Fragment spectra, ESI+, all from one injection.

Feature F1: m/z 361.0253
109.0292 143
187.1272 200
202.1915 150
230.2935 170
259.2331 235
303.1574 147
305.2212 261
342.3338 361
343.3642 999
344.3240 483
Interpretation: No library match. No confident formula. Retention 2994 s.

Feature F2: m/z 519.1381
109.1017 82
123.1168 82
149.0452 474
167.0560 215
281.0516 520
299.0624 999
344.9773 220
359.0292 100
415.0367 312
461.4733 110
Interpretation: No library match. No confident formula. Low-mass fragments fit 123.1168 C9H15+, 109.1017 C8H13+. Retention 3298 s.

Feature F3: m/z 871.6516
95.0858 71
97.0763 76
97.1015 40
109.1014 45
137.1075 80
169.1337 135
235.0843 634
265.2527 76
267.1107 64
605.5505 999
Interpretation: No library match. No confident formula. Low-mass fragments fit 137.1075 C8H13N2+, 97.0763 C5H9N2+, 95.0858 C7H11+. Retention 3309 s.

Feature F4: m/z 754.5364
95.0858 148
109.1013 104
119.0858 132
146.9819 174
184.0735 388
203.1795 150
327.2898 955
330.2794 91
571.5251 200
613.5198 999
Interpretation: Ion formula probably C42H77NO8P+. A better scan would help confirm this. (p = 0.79). Retention 3317 s.
Peak formulas, by exact mass: 95.0858 C7H11+ | 109.1013 C8H13+ | 119.0858 C9H11+ | 184.0735 C5H15NO4P+ | 203.1795 C15H23+ | 327.2898 C20H39O3+ | 330.2794 C22H36NO+ | 613.5198 C40H69O4+

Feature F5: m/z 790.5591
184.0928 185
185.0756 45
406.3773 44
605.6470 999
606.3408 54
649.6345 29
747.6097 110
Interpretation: Ion formula probably C42H81NO10P+. A better scan would help confirm this. Some main peaks are unassigned, so the spectrum may be mixed. Retention 3509 s.

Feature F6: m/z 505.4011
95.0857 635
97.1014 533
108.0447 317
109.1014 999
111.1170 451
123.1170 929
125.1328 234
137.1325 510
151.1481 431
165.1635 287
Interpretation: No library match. Ranked ion formulas (unconfirmed): C30H53N2O4+, score 0.26; C35H53O2+, score 0.08. Low-mass fragments fit 125.1328 C9H17+, 123.1170 C9H15+, 111.1170 C8H15+, 109.1014 C8H13+, 97.1014 C7H13+, 95.0857 C7H11+. Retention 3555 s.

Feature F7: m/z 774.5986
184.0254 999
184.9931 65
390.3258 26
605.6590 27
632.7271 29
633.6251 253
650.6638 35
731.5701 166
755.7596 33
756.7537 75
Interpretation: Ion formula probably C43H85NO8P+. A better scan would help confirm this. (p = 0.77). Retention 3585 s.
Peak formulas, by exact mass: 184.0254 C7H6NO5+

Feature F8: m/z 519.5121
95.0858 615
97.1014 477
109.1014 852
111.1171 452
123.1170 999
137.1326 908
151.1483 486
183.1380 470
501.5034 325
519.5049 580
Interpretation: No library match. Ranked ion formulas (unconfirmed): C35H67O2+, score 0.87. If C35H67O2+: peaks explained: 501.5034 C35H65O+, 183.1380 C11H19O2+, 151.1483 C11H19+, 137.1326 C10H17+, 123.1170 C9H15+, 111.1171 C8H15+, 109.1014 C8H13+, 97.1014 C7H13+, 95.0858 C7H11+. Neutral losses: H2O to 501.5034. Retention 3605 s.

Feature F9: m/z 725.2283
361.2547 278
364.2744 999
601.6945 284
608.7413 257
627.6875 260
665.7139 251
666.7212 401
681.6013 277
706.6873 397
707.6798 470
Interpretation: Ion formula probably C33H41O18+. Some main peaks are unassigned, so the spectrum may be mixed. Retention 3637 s.

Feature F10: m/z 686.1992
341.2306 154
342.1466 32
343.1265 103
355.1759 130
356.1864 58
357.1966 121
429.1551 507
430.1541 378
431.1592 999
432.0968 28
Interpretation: Reads as siloxane background ion. A better scan would help confirm this. (p = 0.93). Retention 3655 s.

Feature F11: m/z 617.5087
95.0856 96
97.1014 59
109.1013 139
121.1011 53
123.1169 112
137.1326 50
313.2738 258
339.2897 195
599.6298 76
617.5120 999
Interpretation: Ion formula probably C37H70NaO5+. Retention 3670 s.
Peak formulas, by exact mass: 95.0856 C7H11+ | 97.1014 C7H13+ | 109.1013 C8H13+ | 121.1011 C9H13+ | 123.1169 C9H15+ | 137.1326 C10H17+ | 313.2738 C19H37O3+ | 617.5120 precursor

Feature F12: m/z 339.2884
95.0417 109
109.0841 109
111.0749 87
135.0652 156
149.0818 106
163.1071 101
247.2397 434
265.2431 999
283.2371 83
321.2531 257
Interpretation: Ion formula probably C21H39O3+. A better scan would help confirm this. Some main peaks are unassigned, so the spectrum may be mixed. Retention 3671 s.

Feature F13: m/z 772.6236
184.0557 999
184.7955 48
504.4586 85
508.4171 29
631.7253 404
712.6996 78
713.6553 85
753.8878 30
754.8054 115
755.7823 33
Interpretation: Ion formula probably C44H87NO7P+. Some main peaks are unassigned, so the spectrum may be mixed. Retention 3690 s.

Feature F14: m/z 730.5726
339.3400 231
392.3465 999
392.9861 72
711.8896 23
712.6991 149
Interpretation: Ion formula probably C41H81NO7P+. A better scan would help confirm this. (p = 0.84). Retention 3693 s.

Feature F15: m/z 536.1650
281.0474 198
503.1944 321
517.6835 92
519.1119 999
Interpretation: Reads as siloxane background ion. A better scan would help confirm this. (p = 0.93). Retention 3775 s.

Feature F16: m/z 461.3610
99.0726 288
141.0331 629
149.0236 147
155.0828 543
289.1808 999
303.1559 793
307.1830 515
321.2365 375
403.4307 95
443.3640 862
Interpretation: Ion formula C29H49O4+; adduct and structure open. A better scan would help confirm this. Some main peaks are unassigned, so the spectrum may be mixed. Retention 3779 s.

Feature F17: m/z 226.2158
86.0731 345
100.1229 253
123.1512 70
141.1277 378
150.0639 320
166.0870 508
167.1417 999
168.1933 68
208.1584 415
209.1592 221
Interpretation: Ion formula probably C14H28NO+. A better scan would help confirm this. Retention 3780 s.

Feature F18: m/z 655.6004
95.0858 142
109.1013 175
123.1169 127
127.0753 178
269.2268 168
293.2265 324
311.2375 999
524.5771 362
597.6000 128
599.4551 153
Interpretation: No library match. No confident formula. Low-mass fragments fit 123.1169 C9H15+, 109.1013 C8H13+, 95.0858 C7H11+. Retention 3787 s.

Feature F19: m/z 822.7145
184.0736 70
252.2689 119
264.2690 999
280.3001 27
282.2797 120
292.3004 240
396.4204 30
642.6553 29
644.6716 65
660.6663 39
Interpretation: A weak lead: HexCer 44:1;O2, C50H97NO8, [M+H-H2O]+. (p = 0.51). Retention 3901 s.
Peak formulas, by exact mass: 252.2689 C17H34N+ | 264.2690 C18H34N+ | 282.2797 C18H36NO+ | 292.3004 C20H38N+ | 644.6716 C44H86NO+

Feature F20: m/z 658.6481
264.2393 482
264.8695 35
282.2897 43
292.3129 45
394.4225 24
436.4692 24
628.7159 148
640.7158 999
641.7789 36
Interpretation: Ion formula C44H84NO2+; adduct and structure open. A better scan would help confirm this. Some main peaks are unassigned, so the spectrum may be mixed. Retention 3921 s.

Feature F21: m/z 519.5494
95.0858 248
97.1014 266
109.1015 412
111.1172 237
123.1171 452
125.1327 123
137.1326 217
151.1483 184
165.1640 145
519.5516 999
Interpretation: Likely formula C36H70O ([M+H]+, ion C36H71O+). (p = 0.77). Retention 3955 s.
Ranked candidates for C36H70O [M+H]+: hexatriacont-27-en-2-one, CCCCCCCCC=CCCCCCCCCCCCCCCCCCCCCCCCCC(C)=O 0.14 | hexatriacont-27-en-18-one, CCCCCCCCC=CCCCCCCCCC(=O)CCCCCCCCCCCCCCCCC 0.04 | none of these 0.82
Peak formulas, by exact mass: 95.0858 C7H11+ | 97.1014 C7H13+ | 109.1015 C8H13+ | 111.1172 C8H15+ | 123.1171 C9H15+ | 125.1327 C9H17+ | 137.1326 C10H17+ | 151.1483 C11H19+ | 165.1640 C12H21+ | 519.5516 precursor

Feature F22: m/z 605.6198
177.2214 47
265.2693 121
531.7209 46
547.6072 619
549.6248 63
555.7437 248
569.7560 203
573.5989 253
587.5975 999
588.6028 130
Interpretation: Ion formula probably C41H81O2+. A better scan would help confirm this. Retention 3998 s.

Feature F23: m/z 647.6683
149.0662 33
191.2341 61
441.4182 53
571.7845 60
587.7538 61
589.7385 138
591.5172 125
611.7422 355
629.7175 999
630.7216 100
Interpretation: Ion formula probably C44H87O2+. A better scan would help confirm this. Some main peaks are unassigned, so the spectrum may be mixed. Retention 4046 s.

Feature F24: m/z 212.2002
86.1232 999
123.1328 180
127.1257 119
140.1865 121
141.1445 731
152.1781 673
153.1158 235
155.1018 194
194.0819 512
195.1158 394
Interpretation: Ion formula probably C13H26NO+. A better scan would help confirm this. Some main peaks are unassigned, so the spectrum may be mixed. Retention 4051 s.

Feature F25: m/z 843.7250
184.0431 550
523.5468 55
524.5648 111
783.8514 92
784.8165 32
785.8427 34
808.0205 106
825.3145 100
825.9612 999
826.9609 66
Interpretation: Ion formula probably C49H100N2O6P+. A better scan would help confirm this. Retention 4053 s.

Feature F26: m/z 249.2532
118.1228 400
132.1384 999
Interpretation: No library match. No confident formula. Low-mass fragments fit 132.1384 C7H18NO+, 118.1228 C6H16NO+. Retention 4074 s.

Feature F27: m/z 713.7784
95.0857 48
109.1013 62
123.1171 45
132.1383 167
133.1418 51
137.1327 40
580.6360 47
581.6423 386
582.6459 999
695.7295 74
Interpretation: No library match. No confident formula. Low-mass fragments fit 132.1383 C7H18NO+, 109.1013 C8H13+. Retention 4189 s.

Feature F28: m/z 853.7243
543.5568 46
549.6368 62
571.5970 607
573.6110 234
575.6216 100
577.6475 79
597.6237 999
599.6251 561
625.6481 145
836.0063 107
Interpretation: Ion formula C53H98NaO6+; adduct and structure open. A better scan would help confirm this. Retention 4214 s.

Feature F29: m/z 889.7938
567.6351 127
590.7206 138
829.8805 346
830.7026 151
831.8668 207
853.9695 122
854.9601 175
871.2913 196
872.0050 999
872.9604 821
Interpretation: Ion formula probably C55H105N2O6+. This ion alone may not settle the call. Retention 4216 s.

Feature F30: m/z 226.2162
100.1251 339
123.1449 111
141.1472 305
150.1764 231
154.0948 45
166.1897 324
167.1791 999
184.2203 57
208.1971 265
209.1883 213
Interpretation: Ion formula probably C14H28NO+. Retention 4230 s.

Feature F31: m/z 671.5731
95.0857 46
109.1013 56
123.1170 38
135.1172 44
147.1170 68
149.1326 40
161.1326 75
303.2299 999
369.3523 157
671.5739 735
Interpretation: A weak lead: CE 18:2, C45H76O2, [M+Na]+. (p = 0.57). Retention 4325 s.
Peak formulas, by exact mass: 95.0857 C7H11+ | 109.1013 C8H13+ | 135.1172 C10H15+ | 147.1170 C11H15+ | 149.1326 C11H17+ | 161.1326 C12H17+ | 671.5739 precursor

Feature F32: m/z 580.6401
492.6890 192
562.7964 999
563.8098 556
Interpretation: Ion formula C39H82NO+; adduct and structure open. A better scan would help confirm this. Retention 4373 s.

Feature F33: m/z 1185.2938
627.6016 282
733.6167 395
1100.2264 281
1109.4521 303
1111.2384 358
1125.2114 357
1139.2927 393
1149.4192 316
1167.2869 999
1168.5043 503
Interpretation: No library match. No confident formula. Neutral losses: H2O to 1167.2869, CH2O2 to 1139.2927. Retention 4636 s.

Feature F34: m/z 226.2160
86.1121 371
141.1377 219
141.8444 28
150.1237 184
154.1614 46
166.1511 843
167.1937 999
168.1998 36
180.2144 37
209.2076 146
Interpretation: Ion formula probably C14H28NO+. A better scan would help confirm this. Some main peaks are unassigned, so the spectrum may be mixed. Retention 4669 s.

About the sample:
Species: Homo sapiens
Instrument: LTQ Orbitrap Velos
Material: primary lung fibroblasts
Time: 24 h
Method: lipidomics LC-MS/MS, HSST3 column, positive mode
Treatment: mock infection (control)
Data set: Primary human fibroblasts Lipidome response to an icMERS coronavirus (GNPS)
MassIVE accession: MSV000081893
